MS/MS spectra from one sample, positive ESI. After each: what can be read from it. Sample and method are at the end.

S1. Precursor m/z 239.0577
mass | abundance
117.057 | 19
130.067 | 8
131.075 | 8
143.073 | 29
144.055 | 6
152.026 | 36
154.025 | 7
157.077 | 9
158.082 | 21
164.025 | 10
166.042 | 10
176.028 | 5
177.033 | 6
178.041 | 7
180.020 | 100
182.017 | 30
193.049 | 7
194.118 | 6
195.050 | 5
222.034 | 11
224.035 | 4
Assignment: Likely formula C11H11ClN2O2 ([M+H]+, ion C11H12ClN2O2+). This scan alone may not settle the call. Confidence 0.93. Elutes at 187 s.
Annotated peaks: m/z 117.057 C8H7N+•; m/z 143.073 C10H9N+•; m/z 152.026 C8H7ClN+ loss of C3H5NO2; m/z 157.077 C10H9N2+ loss of CH3ClO2; m/z 158.082 C10H10N2+•; m/z 164.025 C9H7ClN+ loss of C2H5NO2; m/z 178.041 C10H9ClN+ loss of CH3NO2; m/z 180.020 C9H7ClNO+ loss of C2H5NO
Ranked candidates for C11H11ClN2O2 [M+H]+: 0.13 NC(Cc1c[nH]c2c(Cl)cccc12)C(=O)O; 0.09 NC(Cc1c[nH]c2cc(Cl)ccc12)C(=O)O; 0.03 5-chloro-dl-tryptophan, NC(Cc1c[nH]c2ccc(Cl)cc12)C(=O)O; 0.03 2-amino-3-(4-chloro-1H-indol-3-yl)propanoic acid, NC(Cc1c[nH]c2cccc(Cl)c12)C(=O)O; 0.72 none of these

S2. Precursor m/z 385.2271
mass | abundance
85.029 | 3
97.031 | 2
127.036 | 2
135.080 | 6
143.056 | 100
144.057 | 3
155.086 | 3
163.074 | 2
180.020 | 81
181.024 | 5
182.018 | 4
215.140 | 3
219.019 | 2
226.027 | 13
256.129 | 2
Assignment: Formula candidates: C18H33N4O3S+ (73% of fragment height). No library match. Elutes at 217 s.

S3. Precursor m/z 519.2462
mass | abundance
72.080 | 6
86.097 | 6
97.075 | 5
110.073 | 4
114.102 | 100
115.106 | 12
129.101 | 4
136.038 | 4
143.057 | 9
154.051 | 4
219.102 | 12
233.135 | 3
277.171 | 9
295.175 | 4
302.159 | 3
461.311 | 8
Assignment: Fragments with one fitting formula: 114.102 C5H12N3+, 86.097 C5H12N+, 72.080 C4H10N+. Formula: undetermined. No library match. Elutes at 236 s.

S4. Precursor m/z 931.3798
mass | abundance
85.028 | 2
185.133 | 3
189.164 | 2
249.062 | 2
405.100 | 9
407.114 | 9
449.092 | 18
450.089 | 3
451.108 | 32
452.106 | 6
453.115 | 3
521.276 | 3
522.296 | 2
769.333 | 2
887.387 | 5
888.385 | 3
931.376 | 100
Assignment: Best ion formula, uncertain: C41H64NaO22+. Confidence 0.69. Elutes at 282 s.
Annotated peaks: m/z 85.028 C4H5O2+; m/z 185.133 C14H17+; m/z 407.114 C14H24NaO12+; m/z 521.276 C28H41O9+; m/z 887.387 C40H64NaO20+ loss of CO2; m/z 931.376 precursor

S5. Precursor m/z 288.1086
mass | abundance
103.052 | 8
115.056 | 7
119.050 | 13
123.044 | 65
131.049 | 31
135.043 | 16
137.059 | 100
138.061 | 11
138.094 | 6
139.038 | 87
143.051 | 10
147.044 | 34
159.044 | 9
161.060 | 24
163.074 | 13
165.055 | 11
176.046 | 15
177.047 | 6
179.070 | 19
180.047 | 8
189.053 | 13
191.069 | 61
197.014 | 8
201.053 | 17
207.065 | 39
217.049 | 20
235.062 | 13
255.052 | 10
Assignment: Likely formula C12H14O7 ([M+NH4]+, ion C12H18NO7+). This scan alone may not settle the call. Confidence 0.75. Elutes at 179 s.
Annotated peaks: m/z 123.044 C7H7O2+; m/z 131.049 C9H7O+; m/z 135.043 C8H7O2+; m/z 137.059 C8H9O2+; m/z 139.038 C7H7O3+; m/z 147.044 C9H7O2+; m/z 159.044 C10H7O2+; m/z 161.060 C10H9O2+; m/z 163.074 C10H11O2+; m/z 165.055 C9H9O3+; m/z 176.046 C10H8O3+•; m/z 179.070 C10H11O3+; m/z 189.053 C11H9O3+ loss of CH9NO4; m/z 191.069 C11H11O3+ loss of CH7NO4; m/z 207.065 C11H11O4+ loss of CH7NO3; m/z 217.049 C12H9O4+ loss of H9NO3

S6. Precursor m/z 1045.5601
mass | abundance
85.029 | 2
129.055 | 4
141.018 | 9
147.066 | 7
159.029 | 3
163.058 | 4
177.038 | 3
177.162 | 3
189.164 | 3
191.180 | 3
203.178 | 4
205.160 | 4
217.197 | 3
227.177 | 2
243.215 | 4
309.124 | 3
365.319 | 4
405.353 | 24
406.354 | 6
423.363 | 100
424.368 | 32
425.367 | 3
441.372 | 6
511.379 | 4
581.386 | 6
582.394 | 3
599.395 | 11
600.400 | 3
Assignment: Likely formula C52H84O21 ([M+H]+, ion C52H85O21+). Elutes at 344 s.

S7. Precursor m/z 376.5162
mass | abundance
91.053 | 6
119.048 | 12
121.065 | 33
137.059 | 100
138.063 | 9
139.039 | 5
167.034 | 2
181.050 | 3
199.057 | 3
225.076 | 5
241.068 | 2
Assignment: Fragments with one fitting formula: 121.065 C8H9O+, 91.053 C7H7+. Formula: undetermined. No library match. Elutes at 305 s.

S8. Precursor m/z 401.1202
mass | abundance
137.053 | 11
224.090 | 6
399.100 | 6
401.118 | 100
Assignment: Ion formula C19H22NaO8+; adduct and structure open. This ion alone may not settle the call. Elutes at 306 s.

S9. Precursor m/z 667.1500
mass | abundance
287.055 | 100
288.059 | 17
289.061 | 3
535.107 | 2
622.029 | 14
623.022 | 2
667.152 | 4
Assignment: [M+H]+ of C29H30O18; a weak lead is Luteolin 7-O-(2-apiosyl-6-malonyl)-glucoside, O=C(O)CC(=O)OCC1OC(Oc2cc(O)c3c(=O)cc(-c4ccc(O)c(O)c4)oc3c2)C(OC2OCC(O)(CO)C2O)C(O)C1O or something close to it. Class: Flavonoids. Confidence 0.51. Elutes at 244 s.
Annotated peaks: m/z 287.055 C15H11O6+; m/z 667.152 precursor
Ranked candidates: 0.32 Luteolin 7-O-(2-apiosyl-6-malonyl)-glucoside, O=C(O)CC(=O)OCC1OC(Oc2cc(O)c3c(=O)cc(-c4ccc(O)c(O)c4)oc3c2)C(OC2OCC(O)(CO)C2O)C(O)C1O as [M+H]+; 0.08 Cyanidin 3-(6''-malonylsambubioside), O=C(O)CC(=O)OCC1OC(Oc2cc3c(O)cc(O)cc3[o+]c2-c2ccc(O)c(O)c2)C(OC2OCC(O)C(O)C2O)C(O)C1O as [M]+; 0.60 none of these

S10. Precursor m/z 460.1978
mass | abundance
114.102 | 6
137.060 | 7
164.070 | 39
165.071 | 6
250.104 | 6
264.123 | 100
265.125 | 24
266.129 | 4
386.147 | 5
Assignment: Fragments with one fitting formula: 137.060 C8H9O2+, 114.102 C5H12N3+. Formula: undetermined. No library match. Elutes at 293 s.

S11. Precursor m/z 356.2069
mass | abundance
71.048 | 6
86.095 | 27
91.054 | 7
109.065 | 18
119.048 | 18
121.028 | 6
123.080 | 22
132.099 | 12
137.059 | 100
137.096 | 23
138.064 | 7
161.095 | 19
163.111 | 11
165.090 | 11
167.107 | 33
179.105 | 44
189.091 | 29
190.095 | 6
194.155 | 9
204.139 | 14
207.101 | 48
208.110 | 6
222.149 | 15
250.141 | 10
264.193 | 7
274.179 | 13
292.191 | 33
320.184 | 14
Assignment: Likely formula C18H29NO6 ([M+H]+, ion C18H30NO6+). Confidence 0.90. Elutes at 288 s.
Annotated peaks: m/z 71.048 C4H7O+; m/z 86.095 C5H12N+; m/z 91.054 C7H7+; m/z 109.065 C7H9O+; m/z 119.048 C8H7O+; m/z 121.028 C7H5O2+; m/z 123.080 C8H11O+; m/z 137.059 C8H9O2+; m/z 137.096 C9H13O+; m/z 161.095 C11H13O+; m/z 163.111 C11H15O+; m/z 165.090 C10H13O2+; m/z 167.107 C10H15O2+; m/z 179.105 C11H15O2+; m/z 189.091 C12H13O2+; m/z 207.101 C12H15O3+; m/z 222.149 C13H20NO2+; m/z 274.179 C17H24NO2+ loss of CH6O4; m/z 292.191 C17H26NO3+ loss of CH2O2 + H2O; m/z 320.184 C18H26NO4+ loss of 2 H2O

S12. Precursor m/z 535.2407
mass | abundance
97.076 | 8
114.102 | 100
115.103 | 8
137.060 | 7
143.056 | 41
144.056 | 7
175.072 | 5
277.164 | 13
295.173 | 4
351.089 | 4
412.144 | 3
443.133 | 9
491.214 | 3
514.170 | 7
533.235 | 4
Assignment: Fragments with one fitting formula: 137.060 C8H9O2+, 114.102 C5H12N3+, 97.076 C5H9N2+. Formula: undetermined. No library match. Elutes at 223 s.

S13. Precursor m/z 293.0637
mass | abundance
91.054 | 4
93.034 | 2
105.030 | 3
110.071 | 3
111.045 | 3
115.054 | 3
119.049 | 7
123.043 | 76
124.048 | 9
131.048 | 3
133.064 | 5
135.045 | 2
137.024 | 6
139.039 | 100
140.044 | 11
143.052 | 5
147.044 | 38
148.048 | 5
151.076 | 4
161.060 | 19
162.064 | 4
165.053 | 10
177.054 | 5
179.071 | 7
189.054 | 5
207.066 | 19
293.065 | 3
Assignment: Likely formula C12H14O7 ([M+Na]+, ion C12H14NaO7+). This ion alone may not settle the call. Confidence 0.80. Elutes at 180 s.
Annotated peaks: m/z 119.049 C8H7O+; m/z 123.043 C7H7O2+; m/z 133.064 C9H9O+; m/z 139.039 C7H7O3+; m/z 147.044 C9H7O2+; m/z 161.060 C10H9O2+; m/z 165.053 C9H9O3+; m/z 177.054 C10H9O3+; m/z 179.071 C10H11O3+; m/z 189.054 C11H9O3+; m/z 293.065 precursor

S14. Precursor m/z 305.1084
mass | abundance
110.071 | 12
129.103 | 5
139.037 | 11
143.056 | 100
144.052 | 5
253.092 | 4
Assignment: [M+H]+ of C10H16N4O7; a weak lead is Vicine, Nc1nc(N)c(OC2OC(CO)C(O)C(O)C2O)c(=O)[nH]1 or something close to it. Confidence 0.69. Elutes at 34 s.
Annotated peaks: m/z 110.071 C5H8N3+; m/z 129.103 C6H13N2O+; m/z 139.037 C5H5N3O2+•; m/z 143.056 C4H7N4O2+
Ranked candidates for C10H16N4O7 [M+H]+: 0.69 Vicine, Nc1nc(N)c(OC2OC(CO)C(O)C(O)C2O)c(=O)[nH]1; 0.31 none of these

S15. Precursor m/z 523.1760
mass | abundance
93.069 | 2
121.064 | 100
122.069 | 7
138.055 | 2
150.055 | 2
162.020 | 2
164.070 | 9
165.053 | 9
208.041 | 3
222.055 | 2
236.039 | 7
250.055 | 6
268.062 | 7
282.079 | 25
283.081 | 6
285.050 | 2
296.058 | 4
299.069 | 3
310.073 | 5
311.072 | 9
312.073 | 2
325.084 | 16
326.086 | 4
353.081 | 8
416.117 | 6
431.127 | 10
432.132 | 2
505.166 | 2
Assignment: Formula: undetermined. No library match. Elutes at 300 s.

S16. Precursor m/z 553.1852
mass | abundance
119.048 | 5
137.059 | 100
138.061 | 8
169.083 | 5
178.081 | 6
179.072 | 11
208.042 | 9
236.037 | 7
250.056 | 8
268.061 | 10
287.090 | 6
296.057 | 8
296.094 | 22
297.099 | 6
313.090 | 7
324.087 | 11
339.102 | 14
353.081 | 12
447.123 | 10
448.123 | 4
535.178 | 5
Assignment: Formula: undetermined. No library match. Elutes at 317 s.

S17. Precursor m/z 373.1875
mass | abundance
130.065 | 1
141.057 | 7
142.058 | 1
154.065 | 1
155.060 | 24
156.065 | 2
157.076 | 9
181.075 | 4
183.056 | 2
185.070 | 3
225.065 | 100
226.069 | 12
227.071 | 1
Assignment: Formula candidates: C19H25N4O4+ (97% of fragment height). Top candidate: [M+H]+ of C19H24N4O4. Assuming C19H25N4O4+: main product ions: 225.065 C13H9N2O2+, 181.075 C12H9N2+, 157.076 C10H9N2+, 155.060 C10H7N2+. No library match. Elutes at 255 s.

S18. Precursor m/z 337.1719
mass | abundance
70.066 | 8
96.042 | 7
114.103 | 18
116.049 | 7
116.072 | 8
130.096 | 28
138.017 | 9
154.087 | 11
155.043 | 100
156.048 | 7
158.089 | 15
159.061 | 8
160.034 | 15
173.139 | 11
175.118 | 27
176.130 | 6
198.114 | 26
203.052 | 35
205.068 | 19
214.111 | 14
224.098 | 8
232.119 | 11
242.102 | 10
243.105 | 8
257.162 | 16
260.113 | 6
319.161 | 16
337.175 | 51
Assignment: Precursor loses H2O to 319.161, C6H10O5 to 175.118. Fragments with one fitting formula: 116.049 C8H6N+, 70.066 C4H8N+. Formula: undetermined. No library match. Elutes at 15 s.

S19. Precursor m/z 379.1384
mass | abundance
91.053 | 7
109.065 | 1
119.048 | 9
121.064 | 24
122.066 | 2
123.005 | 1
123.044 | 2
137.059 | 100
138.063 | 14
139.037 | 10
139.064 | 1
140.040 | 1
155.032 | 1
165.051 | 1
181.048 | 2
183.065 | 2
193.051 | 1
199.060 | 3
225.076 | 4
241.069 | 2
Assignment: Likely formula C19H22O8 ([M+H]+, ion C19H23O8+). Confidence 0.90. Elutes at 306 s.
Annotated peaks: m/z 91.053 C7H7+; m/z 119.048 C8H7O+; m/z 121.064 C8H9O+; m/z 137.059 C8H9O2+; m/z 225.076 C11H13O5+
Ranked candidates for C19H22O8 [M+H]+: 0.45 Oleuropein aglycone, CC=C1C(O)OC=C(C(=O)OC)C1CC(=O)OCCc1ccc(O)c(O)c1; 0.10 2-(3,4-Dihydroxyphenylethyl)-6-epi-elenaiate, COC(=O)C1=COC(C)C(C=O)C1CC(=O)OCCc1ccc(O)c(O)c1; 0.04 oleuropein (aldehyde form), CC(=O)OC1=COC(C)C(C=O)C1CC(=O)OCCc1ccc(O)c(O)c1; 0.03 COC(=O)CC1C(C(=O)OCCc2ccc(O)c(O)c2)=COC(C)C1C=O; 0.38 none of these

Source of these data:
Source given for the study: food metagenome
Acquired on: maXis
Preparation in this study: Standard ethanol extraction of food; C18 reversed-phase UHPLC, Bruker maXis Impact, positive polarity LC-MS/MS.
Extract: ethanol
Method: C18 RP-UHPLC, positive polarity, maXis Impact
Material: food
Project: GFOP - Food - Plate9 complex
Keywords: Global FoodOmics, GFOP, food, complex, metabolome, microbiome
